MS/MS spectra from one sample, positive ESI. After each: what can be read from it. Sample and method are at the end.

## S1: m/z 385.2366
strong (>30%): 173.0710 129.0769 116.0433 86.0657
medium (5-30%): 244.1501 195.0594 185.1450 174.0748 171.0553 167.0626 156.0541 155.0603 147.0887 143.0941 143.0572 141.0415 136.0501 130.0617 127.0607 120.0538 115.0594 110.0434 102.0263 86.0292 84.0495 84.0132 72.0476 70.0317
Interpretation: By mass alone: 136.0501 C6H6N3O+. No formula scored well. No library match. Observed at 2.4 min.

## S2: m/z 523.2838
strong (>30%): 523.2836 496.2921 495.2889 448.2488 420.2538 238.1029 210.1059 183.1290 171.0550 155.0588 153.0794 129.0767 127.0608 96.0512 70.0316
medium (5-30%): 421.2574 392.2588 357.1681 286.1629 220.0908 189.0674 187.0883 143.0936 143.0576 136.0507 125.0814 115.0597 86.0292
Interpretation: Neutral losses: CO to 495.2889. No formula scored well. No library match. Observed at 2.3 min.

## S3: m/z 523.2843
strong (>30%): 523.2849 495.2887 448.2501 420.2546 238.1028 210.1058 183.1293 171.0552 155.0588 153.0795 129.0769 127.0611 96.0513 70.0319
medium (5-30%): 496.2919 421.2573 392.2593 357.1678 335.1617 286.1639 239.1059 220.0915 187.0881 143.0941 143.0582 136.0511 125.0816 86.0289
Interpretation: Neutral losses: CO to 495.2887, C2H5NO2 to 448.2501. No formula scored well. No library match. Observed at 2.3 min.

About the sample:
Species: Micrococcus sp.
Acquired on: impact HD
Extract: SPE HLB, 100% MeOH elution
Setting: human skin isolate
Material: culture extract of skin isolate
Medium: TSB
Study: Human Skin Microbiome Isolates
